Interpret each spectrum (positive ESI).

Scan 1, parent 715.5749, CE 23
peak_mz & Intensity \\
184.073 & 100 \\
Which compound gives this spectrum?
Probably SM 35:2;O2, C40H79N2O6P, as [M+H]+. RT 402 s.
Peak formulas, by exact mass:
- m/z 184.073 C5H15NO4P+

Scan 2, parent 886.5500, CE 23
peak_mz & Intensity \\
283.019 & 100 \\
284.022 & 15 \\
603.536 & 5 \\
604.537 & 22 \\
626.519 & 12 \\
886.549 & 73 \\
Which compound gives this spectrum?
Probably PI 36:2, C45H83O13P, as [M+Na]+. What was isolated is the M+1 isotope of that ion. RT 402 s.

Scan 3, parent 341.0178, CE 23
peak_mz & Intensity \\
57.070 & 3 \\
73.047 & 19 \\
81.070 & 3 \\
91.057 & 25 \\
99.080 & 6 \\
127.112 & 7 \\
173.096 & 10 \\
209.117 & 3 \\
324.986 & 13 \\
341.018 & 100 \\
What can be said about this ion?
Not annotated. RT 403 s.

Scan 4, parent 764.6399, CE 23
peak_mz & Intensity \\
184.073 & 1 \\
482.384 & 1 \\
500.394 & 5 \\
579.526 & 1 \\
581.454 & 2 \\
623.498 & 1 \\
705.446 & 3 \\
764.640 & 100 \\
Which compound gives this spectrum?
Tentative composition C46H86NO7+. The call may need more than this one scan. RT 403 s.
Peak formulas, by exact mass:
- m/z 184.073 C9H12O4+•
- m/z 482.384 C28H52NO5+
- m/z 500.394 C28H54NO6+
- m/z 764.640 precursor

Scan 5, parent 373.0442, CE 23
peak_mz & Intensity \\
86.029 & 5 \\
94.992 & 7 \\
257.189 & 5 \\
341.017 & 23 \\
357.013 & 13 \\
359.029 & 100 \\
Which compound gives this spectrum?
Likely siloxane background ion. RT 404 s.

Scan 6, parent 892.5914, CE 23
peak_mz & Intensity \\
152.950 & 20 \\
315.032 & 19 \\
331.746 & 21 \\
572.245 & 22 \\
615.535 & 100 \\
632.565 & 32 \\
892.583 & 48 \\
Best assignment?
Tentative composition C46H87NO13P+. This ion alone may not settle the call. RT 404 s.
Peak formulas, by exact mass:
- m/z 315.032 C5H16O13P+
- m/z 572.245 C23H43NO13P+
- m/z 615.535 C40H71O4+
- m/z 892.583 precursor

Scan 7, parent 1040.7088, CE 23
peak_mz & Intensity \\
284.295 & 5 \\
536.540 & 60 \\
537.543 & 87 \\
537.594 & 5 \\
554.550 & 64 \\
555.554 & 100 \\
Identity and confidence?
The ion is C53H102NO18+. Some main peaks are unassigned, so the spectrum may be mixed. RT 404 s.

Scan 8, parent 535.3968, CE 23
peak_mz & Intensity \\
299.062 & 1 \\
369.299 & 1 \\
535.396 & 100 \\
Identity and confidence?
Tentative composition C30H56NaO6+. This ion alone may not settle the call. RT 405 s.

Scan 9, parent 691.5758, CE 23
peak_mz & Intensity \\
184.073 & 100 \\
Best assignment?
Ion C38H80N2O6P+, likely [M+H]+ of C38H79N2O6P; structure open. Class: Sphingolipids. This scan alone may not settle the call. RT 405 s.
Peak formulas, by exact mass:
- m/z 184.073 C5H15NO4P+

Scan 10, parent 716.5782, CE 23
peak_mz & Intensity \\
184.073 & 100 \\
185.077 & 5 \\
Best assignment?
Probably SM 35:2;O2, C40H79N2O6P, as [M+H]+. What was isolated is the M+1 isotope of that ion. The spectrum may be mixed. RT 405 s.

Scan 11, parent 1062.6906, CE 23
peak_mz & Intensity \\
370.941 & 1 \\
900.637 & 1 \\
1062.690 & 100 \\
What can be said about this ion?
The ion is C53H101NNaO18+. This ion alone may not settle the call. RT 405 s.

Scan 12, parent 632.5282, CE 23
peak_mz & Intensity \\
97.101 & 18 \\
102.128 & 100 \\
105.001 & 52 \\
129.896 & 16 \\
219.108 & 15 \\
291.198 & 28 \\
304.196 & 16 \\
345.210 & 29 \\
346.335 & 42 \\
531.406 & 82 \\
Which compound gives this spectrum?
Candidate ion formulas, none certain: C36H74NO5S+, score 0.09. RT 405 s.

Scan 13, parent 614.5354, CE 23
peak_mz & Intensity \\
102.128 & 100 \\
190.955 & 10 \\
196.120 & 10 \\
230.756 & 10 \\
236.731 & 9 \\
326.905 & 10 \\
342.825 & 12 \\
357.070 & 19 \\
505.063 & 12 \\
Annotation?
Tentative composition C36H72NO6+. This scan alone may not settle the call. RT 406 s.

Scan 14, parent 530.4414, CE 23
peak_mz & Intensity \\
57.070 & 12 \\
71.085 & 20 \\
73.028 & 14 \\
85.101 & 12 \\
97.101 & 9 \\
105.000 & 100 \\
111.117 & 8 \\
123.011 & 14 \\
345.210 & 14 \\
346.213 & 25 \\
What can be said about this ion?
The ion is C30H60NO6+. This scan alone may not settle the call. Some main peaks are unassigned, so the spectrum may be mixed. RT 406 s.

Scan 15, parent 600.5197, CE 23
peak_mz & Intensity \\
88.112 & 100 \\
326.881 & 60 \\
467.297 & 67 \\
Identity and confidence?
Tentative composition C35H70NO6+. This scan alone may not settle the call. RT 406 s.

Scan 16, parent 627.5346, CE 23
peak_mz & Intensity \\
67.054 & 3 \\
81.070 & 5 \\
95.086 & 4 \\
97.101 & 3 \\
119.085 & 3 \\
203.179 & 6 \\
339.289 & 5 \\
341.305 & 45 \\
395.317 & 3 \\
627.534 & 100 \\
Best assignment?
Tentative composition C41H71O4+. RT 406 s.
Peak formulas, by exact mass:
- m/z 67.054 C5H7+
- m/z 81.070 C6H9+
- m/z 95.086 C7H11+
- m/z 97.101 C7H13+
- m/z 119.085 C9H11+
- m/z 203.179 C15H23+
- m/z 339.289 C21H39O3+
- m/z 341.305 C21H41O3+
- m/z 627.534 precursor

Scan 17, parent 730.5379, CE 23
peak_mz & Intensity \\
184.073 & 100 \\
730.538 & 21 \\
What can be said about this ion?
Ion C40H77NO8P+, likely [M+H]+ of C40H76NO8P; structure open. Class: Glycerophospholipids. RT 408 s.
Peak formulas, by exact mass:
- m/z 184.073 C5H15NO4P+
- m/z 730.538 precursor

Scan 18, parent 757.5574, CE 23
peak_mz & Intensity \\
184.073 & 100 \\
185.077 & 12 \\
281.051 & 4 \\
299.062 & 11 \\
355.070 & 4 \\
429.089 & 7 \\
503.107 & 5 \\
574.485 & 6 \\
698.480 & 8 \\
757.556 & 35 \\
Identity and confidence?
Probably PC 34:3, C42H78NO8P, as [M+H]+. What was isolated is the M+1 isotope of that ion. RT 408 s.

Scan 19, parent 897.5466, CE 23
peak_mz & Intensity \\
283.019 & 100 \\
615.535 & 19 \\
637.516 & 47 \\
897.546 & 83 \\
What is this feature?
Ion C46H83NaO13P+, likely [M+Na]+ of C46H83O13P; structure open. Class: Glycerophospholipids. RT 409 s.
Peak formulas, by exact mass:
- m/z 283.019 C6H13NaO9P+
- m/z 615.535 C40H71O4+
- m/z 897.546 precursor

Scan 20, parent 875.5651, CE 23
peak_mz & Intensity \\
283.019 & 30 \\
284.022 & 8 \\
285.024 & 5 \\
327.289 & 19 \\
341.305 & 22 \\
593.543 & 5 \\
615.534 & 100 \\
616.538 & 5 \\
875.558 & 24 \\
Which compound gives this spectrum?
Ion C46H84O13P+, likely [M+H]+ of C46H83O13P; structure open. RT 409 s.
Peak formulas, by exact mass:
- m/z 327.289 C20H39O3+
- m/z 341.305 C21H41O3+
- m/z 615.534 C40H71O4+
- m/z 875.558 precursor

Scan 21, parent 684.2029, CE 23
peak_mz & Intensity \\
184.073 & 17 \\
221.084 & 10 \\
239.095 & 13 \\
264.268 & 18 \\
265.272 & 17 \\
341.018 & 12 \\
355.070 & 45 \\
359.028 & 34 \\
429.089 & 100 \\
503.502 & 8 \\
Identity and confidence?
Likely siloxane background ion. RT 409 s.

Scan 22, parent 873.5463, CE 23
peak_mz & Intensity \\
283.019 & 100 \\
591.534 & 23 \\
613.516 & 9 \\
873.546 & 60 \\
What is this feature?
Ion C44H83NaO13P+, likely [M+Na]+ of C44H83O13P; structure open. Class: Glycerophospholipids. RT 410 s.
Peak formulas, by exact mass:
- m/z 283.019 C6H13NaO9P+
- m/z 591.534 C38H71O4+
- m/z 613.516 C38H70NaO4+
- m/z 873.546 precursor

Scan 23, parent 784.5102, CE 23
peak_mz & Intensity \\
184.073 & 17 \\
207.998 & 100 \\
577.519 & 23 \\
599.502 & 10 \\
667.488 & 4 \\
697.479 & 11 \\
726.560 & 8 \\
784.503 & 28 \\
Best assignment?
Ion C40H76NNaO10P+, likely [M+Na]+ of C40H76NO10P; structure open. Class: Glycerophospholipids. RT 410 s.
Peak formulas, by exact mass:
- m/z 207.998 C3H8NNaO6P+
- m/z 577.519 C37H69O4+
- m/z 784.503 precursor

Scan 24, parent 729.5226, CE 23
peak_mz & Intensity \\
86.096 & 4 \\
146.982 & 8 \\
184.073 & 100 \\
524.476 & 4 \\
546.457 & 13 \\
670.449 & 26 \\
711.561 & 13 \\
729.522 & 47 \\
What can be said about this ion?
Tentative composition C38H76NNaO8P+. Class: Glycerophospholipids. What was isolated is the M+1 isotope of that ion. RT 414 s.

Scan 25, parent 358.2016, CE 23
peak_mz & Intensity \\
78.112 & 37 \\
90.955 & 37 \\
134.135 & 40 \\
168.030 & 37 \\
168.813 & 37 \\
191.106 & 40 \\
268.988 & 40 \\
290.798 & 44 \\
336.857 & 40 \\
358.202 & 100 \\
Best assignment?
Likely siloxane background ion. This scan alone may not settle the call. RT 415 s.

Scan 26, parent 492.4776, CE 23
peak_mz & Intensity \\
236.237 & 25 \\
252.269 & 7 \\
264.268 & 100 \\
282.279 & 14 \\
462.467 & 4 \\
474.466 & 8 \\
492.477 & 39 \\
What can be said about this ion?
Tentatively the lipid Cer 32:1;O2 (C32H63NO3, [M+H-H2O]+). The spectrum may be mixed. RT 415 s.
Peak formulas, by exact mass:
- m/z 236.237 C16H30N+
- m/z 252.269 C17H34N+
- m/z 264.268 C18H34N+
- m/z 282.279 C18H36NO+
- m/z 462.467 C31H60NO+ loss of CH2O
- m/z 474.466 C32H60NO+ loss of H2O
- m/z 492.477 precursor

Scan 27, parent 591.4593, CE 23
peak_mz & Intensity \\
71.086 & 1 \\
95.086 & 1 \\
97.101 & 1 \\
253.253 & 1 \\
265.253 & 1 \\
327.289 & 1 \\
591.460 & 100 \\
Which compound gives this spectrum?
Tentative composition C34H64NaO6+. RT 416 s.
Peak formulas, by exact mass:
- m/z 71.086 C5H11+
- m/z 95.086 C7H11+
- m/z 97.101 C7H13+
- m/z 253.253 C17H33O+
- m/z 265.253 C18H33O+
- m/z 327.289 C20H39O3+
- m/z 591.460 precursor

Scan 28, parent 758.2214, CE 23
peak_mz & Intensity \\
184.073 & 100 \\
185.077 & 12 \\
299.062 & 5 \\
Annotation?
Likely siloxane background ion. This scan alone may not settle the call. The spectrum may be mixed. RT 416 s.

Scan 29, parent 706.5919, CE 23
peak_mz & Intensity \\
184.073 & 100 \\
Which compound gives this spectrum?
Probably SM 34:0;O2, C39H81N2O6P, as [M+H]+. What was isolated is the M+1 isotope of that ion. RT 417 s.

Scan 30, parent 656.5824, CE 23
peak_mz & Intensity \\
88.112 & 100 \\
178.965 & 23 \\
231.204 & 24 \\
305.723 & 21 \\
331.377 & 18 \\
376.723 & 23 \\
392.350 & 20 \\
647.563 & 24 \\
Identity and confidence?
The ion is C39H78NO6+. This scan alone may not settle the call. Some main peaks are unassigned, so the spectrum may be mixed. RT 417 s.

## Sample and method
Organism or sample type: Homo sapiens
Instrument: Thermo Orbitrap Exploris 240
Time: 72 hours post infection
Strain: HFF-hTERT fibroblasts
Treatment: mock infection
Material: cultured fibroblast cells
Sample: infection status: Uninfected; sample source: Primary human fibroblast cells (HFF)
Study: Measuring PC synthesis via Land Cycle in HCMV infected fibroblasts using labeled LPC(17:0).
